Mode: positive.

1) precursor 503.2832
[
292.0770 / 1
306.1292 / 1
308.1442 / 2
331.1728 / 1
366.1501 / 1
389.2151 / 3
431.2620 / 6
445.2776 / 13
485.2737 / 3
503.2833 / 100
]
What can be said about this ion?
Losses from the precursor: H2O to 485.2737. Tentative formulas, best first: C29H43O5S+ (95% of fragment height). Retention 1060 s.

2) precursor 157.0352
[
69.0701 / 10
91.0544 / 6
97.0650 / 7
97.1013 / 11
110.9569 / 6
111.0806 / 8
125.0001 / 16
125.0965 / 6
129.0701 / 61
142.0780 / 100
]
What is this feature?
Tentative composition C4H13O2S2+. Another ion of the same compound would help confirm this. Retention 1065 s.

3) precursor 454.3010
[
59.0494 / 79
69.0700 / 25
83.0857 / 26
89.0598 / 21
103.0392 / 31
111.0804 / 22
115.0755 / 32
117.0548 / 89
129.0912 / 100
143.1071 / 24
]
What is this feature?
Likely formula C21H40O9 ([M+NH4]+, ion C21H44NO9+). Retention 1064 s.
Peaks: 143.1071 = C8H15O2+ | 129.0912 = C7H13O2+ | 117.0548 = C5H9O3+ | 115.0755 = C6H11O2+ | 111.0804 = C7H11O+ | 103.0392 = C4H7O3+ | 89.0598 = C4H9O2+ | 83.0857 = C6H11+ | 69.0700 = C5H9+ | 59.0494 = C3H7O+

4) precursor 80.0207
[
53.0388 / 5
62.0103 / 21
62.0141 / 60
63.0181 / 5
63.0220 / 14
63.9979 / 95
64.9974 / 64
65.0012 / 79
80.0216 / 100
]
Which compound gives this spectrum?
Losses from the precursor: H2O to 62.0103. Retention 1072 s.

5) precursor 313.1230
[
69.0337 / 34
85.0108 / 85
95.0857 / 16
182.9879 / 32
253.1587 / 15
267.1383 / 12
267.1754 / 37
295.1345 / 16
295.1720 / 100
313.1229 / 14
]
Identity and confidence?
Fragments with one fitting formula: 95.0857 C7H11+, 69.0337 C4H5O+. Retention 1064 s.

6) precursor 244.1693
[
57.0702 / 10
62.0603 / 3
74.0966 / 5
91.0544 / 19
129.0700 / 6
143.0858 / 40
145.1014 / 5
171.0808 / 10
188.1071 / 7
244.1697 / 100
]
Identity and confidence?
Tentatively Isobutylphendienamide, CC(C)CNC(=O)C=CC=CCc1ccccc1 (C16H21NO, [M+H]+). Retention 1075 s.
Peaks: 244.1697 = precursor | 188.1071 = C12H14NO+ | 171.0808 = C12H11O+ | 145.1014 = C11H13+ | 143.0858 = C11H11+ | 129.0700 = C10H9+ | 91.0544 = C7H7+ | 74.0966 = C4H12N+ | 62.0603 = C2H8NO+ | 57.0702 = C4H9+
Structure candidates for C16H21NO [M+H]+, most likely first: Isobutylphendienamide, CC(C)CNC(=O)C=CC=CCc1ccccc1, p=0.62 | something else, p=0.38

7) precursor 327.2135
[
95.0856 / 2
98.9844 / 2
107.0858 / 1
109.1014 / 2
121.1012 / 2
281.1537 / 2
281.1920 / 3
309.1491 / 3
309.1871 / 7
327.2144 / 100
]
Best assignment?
Fragments with one fitting formula: 121.1012 C9H13+, 109.1014 C8H13+, 107.0858 C8H11+, 95.0856 C7H11+. Retention 1075 s.

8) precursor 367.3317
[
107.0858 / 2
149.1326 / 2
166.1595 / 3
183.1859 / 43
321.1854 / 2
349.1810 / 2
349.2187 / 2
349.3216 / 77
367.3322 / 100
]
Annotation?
Likely 1,13-diazacyclotetracosane-2,14-dione, O=C1CCCCCCCCCCNC(=O)CCCCCCCCCCN1 (C22H42N2O2, [M+H]+). Likely class: Lactams. Retention 1078 s.
Peaks: 367.3322 = precursor | 349.3216 = C22H41N2O+ | 183.1859 = C11H23N2+
Structure candidates for C22H42N2O2 [M+H]+, most likely first: 1,13-diazacyclotetracosane-2,14-dione, O=C1CCCCCCCCCCNC(=O)CCCCCCCCCCN1, p=0.77 | something else, p=0.23

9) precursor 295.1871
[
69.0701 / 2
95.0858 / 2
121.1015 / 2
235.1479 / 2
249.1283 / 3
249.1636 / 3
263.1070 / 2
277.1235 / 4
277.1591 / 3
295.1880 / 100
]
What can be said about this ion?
Tentative composition C15H28NaO4+. Another ion of the same compound would help confirm this. Retention 1069 s.

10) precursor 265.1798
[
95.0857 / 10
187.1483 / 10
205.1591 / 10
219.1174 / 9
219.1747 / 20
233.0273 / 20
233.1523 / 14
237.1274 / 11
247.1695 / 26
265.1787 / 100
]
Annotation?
Losses from the precursor: H2O to 247.1695, CH2O2 to 219.1747, C2H4O2 to 205.1591. Fragments with one fitting formula: 95.0857 C7H11+. Retention 1083 s.

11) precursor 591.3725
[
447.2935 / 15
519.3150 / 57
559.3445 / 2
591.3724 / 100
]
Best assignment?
Tentative composition C28H56NaO11+. Another ion of the same compound would help confirm this. Retention 1079 s.
Peaks: 591.3724 = precursor | 519.3150 = C24H48NaO10+ | 447.2935 = C21H44NaO8+

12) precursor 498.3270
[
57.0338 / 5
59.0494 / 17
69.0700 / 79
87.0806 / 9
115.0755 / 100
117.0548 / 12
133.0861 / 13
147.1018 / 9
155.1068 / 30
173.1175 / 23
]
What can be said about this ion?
Tentative composition C23H48NO10+. Retention 1063 s.
Peaks: 173.1175 = C9H17O3+ | 155.1068 = C9H15O2+ | 147.1018 = C7H15O3+ | 133.0861 = C6H13O3+ | 117.0548 = C5H9O3+ | 115.0755 = C6H11O2+ | 87.0806 = C5H11O+ | 69.0700 = C5H9+ | 59.0494 = C3H7O+ | 57.0338 = C3H5O+

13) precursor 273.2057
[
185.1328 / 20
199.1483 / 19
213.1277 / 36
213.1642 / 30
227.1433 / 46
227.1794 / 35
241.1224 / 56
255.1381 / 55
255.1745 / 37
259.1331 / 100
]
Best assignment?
No confident match or formula. Retention 1072 s.

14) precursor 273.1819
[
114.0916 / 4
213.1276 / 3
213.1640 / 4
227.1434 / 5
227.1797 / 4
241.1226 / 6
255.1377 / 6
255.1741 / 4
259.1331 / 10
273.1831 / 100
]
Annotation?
Tentative composition C16H26NaO2+. Another ion of the same compound would help confirm this. Retention 1066 s.

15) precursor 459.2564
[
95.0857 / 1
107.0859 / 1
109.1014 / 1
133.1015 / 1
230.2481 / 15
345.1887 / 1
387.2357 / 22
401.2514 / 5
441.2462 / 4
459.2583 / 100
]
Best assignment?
Likely formula C21H40O9 ([M+Na]+, ion C21H40NaO9+). Another ion of the same compound would help confirm this. Retention 1060 s.
Peaks: 459.2583 = precursor | 441.2462 = C21H38NaO8+ | 401.2514 = C19H38NaO7+ | 387.2357 = C18H36NaO7+ | 345.1887 = C15H30NaO7+

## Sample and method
MS platform: Q Exactive HF
Preparation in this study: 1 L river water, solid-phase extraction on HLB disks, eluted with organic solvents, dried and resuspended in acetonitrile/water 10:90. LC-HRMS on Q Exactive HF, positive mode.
Method: LC-HRMS Q Exactive HF, positive mode
Extract: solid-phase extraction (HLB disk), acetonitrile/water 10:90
Material: river surface water
Setting: river, Luxembourg monitoring
Data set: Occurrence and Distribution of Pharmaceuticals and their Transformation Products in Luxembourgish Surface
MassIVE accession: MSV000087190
